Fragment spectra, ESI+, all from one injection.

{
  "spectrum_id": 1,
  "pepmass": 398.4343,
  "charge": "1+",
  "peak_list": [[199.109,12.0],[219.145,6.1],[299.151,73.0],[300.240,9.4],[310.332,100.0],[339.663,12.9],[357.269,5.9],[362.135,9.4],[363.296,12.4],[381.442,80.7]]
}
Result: The ion is C26H56NO+. This scan alone may not settle the call. Much of the strong signal is not assigned to this ion. Retention time: 66.5 min.

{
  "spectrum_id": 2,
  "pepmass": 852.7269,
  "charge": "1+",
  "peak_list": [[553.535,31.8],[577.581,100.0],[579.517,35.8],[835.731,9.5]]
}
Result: Best ion formula, uncertain: C51H98NO8+. This scan alone may not settle the call. Retention time: 66.9 min.

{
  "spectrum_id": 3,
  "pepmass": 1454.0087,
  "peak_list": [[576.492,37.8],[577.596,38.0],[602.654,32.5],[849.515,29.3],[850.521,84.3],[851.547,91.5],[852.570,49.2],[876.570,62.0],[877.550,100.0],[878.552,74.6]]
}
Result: Best ion formula, uncertain: C81H147O17P2+. This ion alone may not settle the call. Much of the strong signal is not assigned to this ion. Retention time: 65.9 min.

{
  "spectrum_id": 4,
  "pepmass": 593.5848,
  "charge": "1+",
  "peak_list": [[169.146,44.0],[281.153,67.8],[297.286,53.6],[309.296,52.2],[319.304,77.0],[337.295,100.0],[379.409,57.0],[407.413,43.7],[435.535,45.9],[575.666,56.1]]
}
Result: Best ion formula, uncertain: C39H77O3+. This scan alone may not settle the call. Much of the strong signal is not assigned to this ion. Retention time: 66.8 min.

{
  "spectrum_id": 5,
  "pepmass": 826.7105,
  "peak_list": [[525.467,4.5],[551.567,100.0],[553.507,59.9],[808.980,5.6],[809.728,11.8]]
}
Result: The ion is C49H96NO8+. This scan alone may not settle the call. Retention time: 66.8 min.

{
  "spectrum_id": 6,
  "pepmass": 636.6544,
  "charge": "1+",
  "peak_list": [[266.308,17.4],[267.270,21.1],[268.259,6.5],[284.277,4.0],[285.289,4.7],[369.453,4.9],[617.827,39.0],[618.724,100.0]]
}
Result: Reads as inorganic or metal-containing ion. Retention time: 65.8 min.

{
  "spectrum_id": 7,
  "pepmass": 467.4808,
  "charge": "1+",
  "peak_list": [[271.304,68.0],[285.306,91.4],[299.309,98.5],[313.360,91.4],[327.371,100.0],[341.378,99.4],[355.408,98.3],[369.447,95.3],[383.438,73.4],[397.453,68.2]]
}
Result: Best ion formula, uncertain: C31H63O2+. This scan alone may not settle the call. Much of the strong signal is not assigned to this ion. Retention time: 66.6 min.

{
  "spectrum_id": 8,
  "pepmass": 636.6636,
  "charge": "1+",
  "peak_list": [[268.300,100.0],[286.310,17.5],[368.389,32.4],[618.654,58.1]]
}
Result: [M+H]+ of C42H85NO2; a weak lead is N-[(2S,3R)-3-hydroxyoctadecan-2-yl]tetracosanamide, CCCCCCCCCCCCCCCCCCCCCCCC(=O)NC(C)C(O)CCCCCCCCCCCCCCC or something close to it. Retention time: 66.9 min.
Assigned peaks: 268.300: C18H38N+; 286.310: C18H40NO+; 368.389: C24H50NO+; 618.654: C42H84NO+ (loss of H2O)
Chance of each structure for C42H85NO2 [M+H]+: N-[(2S,3R)-3-hydroxyoctadecan-2-yl]tetracosanamide, CCCCCCCCCCCCCCCCCCCCCCCC(=O)NC(C)C(O)CCCCCCCCCCCCCCC, p=53%; N-(1-hydroxyoctadecan-2-yl)tetracosanamide, CCCCCCCCCCCCCCCCCCCCCCCC(=O)NC(CO)CCCCCCCCCCCCCCCC, p=5%; not listed, p=42%

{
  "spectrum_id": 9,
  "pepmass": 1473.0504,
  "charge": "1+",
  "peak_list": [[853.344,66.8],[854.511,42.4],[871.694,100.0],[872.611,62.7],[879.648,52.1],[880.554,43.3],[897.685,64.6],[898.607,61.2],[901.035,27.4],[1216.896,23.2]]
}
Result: Best ion formula, uncertain: C81H152NO17P2+. Much of the strong signal is not assigned to this ion. Retention time: 66.9 min.

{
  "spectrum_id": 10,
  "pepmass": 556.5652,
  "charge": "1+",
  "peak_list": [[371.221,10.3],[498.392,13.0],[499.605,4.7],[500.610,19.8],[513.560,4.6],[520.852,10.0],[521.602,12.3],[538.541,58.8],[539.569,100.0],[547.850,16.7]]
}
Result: Best ion formula, uncertain: C35H74NO3+. Much of the strong signal is not assigned to this ion. Retention time: 66.7 min.

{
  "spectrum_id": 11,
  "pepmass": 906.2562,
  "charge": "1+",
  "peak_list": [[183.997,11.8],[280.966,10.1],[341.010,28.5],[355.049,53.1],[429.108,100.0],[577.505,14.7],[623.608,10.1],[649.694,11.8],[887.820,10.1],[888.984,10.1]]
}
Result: Reads as siloxane background ion. This scan alone may not settle the call. Retention time: 66.4 min.

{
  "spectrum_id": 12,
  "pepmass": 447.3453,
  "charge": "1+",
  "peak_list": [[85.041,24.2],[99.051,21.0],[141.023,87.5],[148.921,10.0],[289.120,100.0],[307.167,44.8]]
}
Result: Best ion formula, uncertain: C28H47O4+. This scan alone may not settle the call. Much of the strong signal is not assigned to this ion. Retention time: 67.0 min.

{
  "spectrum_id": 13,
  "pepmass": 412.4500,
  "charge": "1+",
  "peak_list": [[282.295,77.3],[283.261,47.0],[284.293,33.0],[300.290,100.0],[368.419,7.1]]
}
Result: The ion is C27H58NO+. This scan alone may not settle the call. Much of the strong signal is not assigned to this ion. Retention time: 66.9 min.

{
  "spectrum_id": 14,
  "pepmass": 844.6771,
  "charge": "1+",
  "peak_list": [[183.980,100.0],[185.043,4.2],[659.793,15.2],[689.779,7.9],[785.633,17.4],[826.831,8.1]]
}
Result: Tentatively the lipid PC 40:1 (C48H94NO8P, [M+H]+). This scan alone may not settle the call. Retention time: 66.0 min.
Assigned peaks: 185.043: C8H9O5+

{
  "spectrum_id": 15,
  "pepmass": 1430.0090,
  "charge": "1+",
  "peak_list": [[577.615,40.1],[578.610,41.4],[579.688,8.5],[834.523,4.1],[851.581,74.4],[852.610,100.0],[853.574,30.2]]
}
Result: Best ion formula, uncertain: C79H147O17P2+. This ion alone may not settle the call. Much of the strong signal is not assigned to this ion. Retention time: 67.2 min.

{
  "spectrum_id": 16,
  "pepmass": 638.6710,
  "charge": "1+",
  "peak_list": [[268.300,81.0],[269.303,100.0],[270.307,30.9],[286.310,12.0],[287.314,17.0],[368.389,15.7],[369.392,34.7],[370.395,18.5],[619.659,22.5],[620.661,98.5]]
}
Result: The ion is C42H86NO2+. What was isolated is the M+2 isotope of that ion. Retention time: 66.9 min.

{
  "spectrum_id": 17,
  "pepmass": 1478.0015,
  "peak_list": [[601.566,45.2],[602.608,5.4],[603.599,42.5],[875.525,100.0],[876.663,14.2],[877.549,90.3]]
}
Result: Best ion formula, uncertain: C81H148NaO17P2+. This scan alone may not settle the call. Much of the strong signal is not assigned to this ion. Retention time: 66.5 min.

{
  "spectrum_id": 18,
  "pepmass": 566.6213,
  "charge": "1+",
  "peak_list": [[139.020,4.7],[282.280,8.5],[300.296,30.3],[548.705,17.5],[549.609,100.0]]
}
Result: Best ion formula, uncertain: C38H80NO+. This scan alone may not settle the call. Much of the strong signal is not assigned to this ion. Retention time: 67.3 min.

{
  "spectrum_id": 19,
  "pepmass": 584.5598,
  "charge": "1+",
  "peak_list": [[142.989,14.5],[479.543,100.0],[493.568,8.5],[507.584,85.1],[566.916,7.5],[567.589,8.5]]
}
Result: Best ion formula, uncertain: C36H74NO4+. This scan alone may not settle the call. Retention time: 67.2 min.
Assigned peaks: 493.568: C35H73+ (loss of CHNO4)

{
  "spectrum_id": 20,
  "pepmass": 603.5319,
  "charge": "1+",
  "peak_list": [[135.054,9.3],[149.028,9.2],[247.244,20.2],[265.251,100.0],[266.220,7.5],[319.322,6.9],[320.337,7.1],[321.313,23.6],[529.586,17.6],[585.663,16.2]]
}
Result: Likely formula C39H72O5 ([M+H-H2O]+, ion C39H71O4+). Class: Glycerolipids. This scan alone may not settle the call. Retention time: 66.8 min.
Assigned peaks: 265.251: C18H33O+

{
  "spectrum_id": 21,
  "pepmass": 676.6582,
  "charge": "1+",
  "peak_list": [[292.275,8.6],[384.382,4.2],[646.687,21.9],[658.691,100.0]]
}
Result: Reads as inorganic or metal-containing ion. Retention time: 66.1 min.

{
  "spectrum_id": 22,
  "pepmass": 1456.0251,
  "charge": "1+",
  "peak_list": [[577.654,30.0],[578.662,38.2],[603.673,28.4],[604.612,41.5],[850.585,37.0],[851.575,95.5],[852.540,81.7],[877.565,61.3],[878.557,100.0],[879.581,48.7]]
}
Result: Best ion formula, uncertain: C81H149O17P2+. This ion alone may not settle the call. Much of the strong signal is not assigned to this ion. Retention time: 67.0 min.

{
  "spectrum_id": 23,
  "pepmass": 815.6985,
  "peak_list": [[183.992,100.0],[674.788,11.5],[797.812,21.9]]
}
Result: Tentatively the lipid SM 42:1;O2 (C47H95N2O6P, [M+H]+). Retention time: 66.1 min.
Assigned peaks: 183.992: C7H5O4P+•

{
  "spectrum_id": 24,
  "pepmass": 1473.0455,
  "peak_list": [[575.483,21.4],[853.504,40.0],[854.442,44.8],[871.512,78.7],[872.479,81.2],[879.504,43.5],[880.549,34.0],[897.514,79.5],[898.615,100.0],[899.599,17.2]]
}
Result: Best ion formula, uncertain: C81H152NO17P2+. This scan alone may not settle the call. Much of the strong signal is not assigned to this ion. Retention time: 65.9 min.

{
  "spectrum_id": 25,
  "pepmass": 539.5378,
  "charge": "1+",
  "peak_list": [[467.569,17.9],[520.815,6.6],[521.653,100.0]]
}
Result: Reads as inorganic or metal-containing ion. Retention time: 66.6 min.

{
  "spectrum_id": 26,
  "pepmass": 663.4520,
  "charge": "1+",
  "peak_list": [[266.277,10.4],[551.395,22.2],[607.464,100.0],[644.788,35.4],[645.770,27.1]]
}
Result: [M+H]+ of C42H63O4P; a weak lead is Tris(2,4-di-tert-butylphenyl)phosphate, CC(C)(C)c1ccc(OP(=O)(Oc2ccc(C(C)(C)C)cc2C(C)(C)C)Oc2ccc(C(C)(C)C)cc2C(C)(C)C)c(C(C)(C)C)c1 or something close to it. This scan alone may not settle the call. Retention time: 67.2 min.
Chance of each structure for C42H63O4P [M+H]+: Tris(2,4-di-tert-butylphenyl)phosphate, CC(C)(C)c1ccc(OP(=O)(Oc2ccc(C(C)(C)C)cc2C(C)(C)C)Oc2ccc(C(C)(C)C)cc2C(C)(C)C)c(C(C)(C)C)c1, p=40%; tris(2,6-ditert-butylphenyl) phosphate, CC(C)(C)c1cccc(C(C)(C)C)c1OP(=O)(Oc1c(C(C)(C)C)cccc1C(C)(C)C)Oc1c(C(C)(C)C)cccc1C(C)(C)C, p=3%; tris(2,5-ditert-butylphenyl) phosphate, CC(C)(C)c1ccc(C(C)(C)C)c(OP(=O)(Oc2cc(C(C)(C)C)ccc2C(C)(C)C)Oc2cc(C(C)(C)C)ccc2C(C)(C)C)c1, p=3%; not listed, p=54%

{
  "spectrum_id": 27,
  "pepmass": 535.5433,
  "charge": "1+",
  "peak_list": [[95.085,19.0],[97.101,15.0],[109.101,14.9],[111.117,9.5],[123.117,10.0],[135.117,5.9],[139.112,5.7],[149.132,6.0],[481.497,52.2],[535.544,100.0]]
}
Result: Reads as inorganic or metal-containing ion. This scan alone may not settle the call. Retention time: 67.4 min.

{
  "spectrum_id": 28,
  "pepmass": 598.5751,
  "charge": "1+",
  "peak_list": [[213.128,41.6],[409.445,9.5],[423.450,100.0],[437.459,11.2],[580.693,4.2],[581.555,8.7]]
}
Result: Best ion formula, uncertain: C37H76NO4+. Much of the strong signal is not assigned to this ion. Retention time: 67.3 min.

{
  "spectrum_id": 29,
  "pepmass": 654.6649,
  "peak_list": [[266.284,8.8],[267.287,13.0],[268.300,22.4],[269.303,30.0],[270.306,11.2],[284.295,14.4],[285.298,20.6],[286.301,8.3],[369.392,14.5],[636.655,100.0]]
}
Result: Best ion formula, uncertain: C42H86NO3+. What was isolated is the M+2 isotope of that ion. Retention time: 66.2 min.

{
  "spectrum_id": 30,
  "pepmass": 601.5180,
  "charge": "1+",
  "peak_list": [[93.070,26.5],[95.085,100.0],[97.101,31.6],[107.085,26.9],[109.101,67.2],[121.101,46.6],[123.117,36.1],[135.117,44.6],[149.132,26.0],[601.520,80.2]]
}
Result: Likely formula C39H70O5 ([M+H-H2O]+, ion C39H69O4+). Retention time: 65.9 min.
Assigned peaks: 93.070: C7H9+; 95.085: C7H11+; 97.101: C7H13+; 107.085: C8H11+; 109.101: C8H13+; 121.101: C9H13+; 123.117: C9H15+; 135.117: C10H15+; 149.132: C11H17+; 601.520: precursor

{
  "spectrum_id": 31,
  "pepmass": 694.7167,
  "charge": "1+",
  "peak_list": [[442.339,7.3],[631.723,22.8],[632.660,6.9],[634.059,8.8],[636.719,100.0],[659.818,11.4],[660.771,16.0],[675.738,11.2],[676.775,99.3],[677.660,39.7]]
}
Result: Reads as inorganic or metal-containing ion. Retention time: 66.9 min.

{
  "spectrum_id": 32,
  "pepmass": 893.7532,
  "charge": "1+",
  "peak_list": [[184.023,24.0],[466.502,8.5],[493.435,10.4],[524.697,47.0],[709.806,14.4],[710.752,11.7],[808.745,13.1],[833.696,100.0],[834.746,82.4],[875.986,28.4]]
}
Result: Best ion formula, uncertain: C53H101N2O8+. This ion alone may not settle the call. Retention time: 66.9 min.

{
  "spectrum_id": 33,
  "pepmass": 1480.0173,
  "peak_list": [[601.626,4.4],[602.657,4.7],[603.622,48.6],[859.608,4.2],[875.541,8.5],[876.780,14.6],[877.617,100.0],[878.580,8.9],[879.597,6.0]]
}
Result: Best ion formula, uncertain: C81H150NaO17P2+. This scan alone may not settle the call. Much of the strong signal is not assigned to this ion. Retention time: 67.3 min.

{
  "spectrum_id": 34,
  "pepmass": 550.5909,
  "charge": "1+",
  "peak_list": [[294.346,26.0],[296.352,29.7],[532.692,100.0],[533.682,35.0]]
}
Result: Reads as inorganic or metal-containing ion. Retention time: 66.7 min.

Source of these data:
Source: Homo sapiens
Mass spectrometer: LTQ Orbitrap Velos
Study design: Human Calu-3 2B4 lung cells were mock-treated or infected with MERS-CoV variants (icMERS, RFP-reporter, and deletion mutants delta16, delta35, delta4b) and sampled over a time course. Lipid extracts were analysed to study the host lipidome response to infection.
Method: lipidomics, positive mode
Time: 7 hours
Material: Calu-3 2B4 cells
Treatment: MERS-CoV delta16 mutant infection
Study: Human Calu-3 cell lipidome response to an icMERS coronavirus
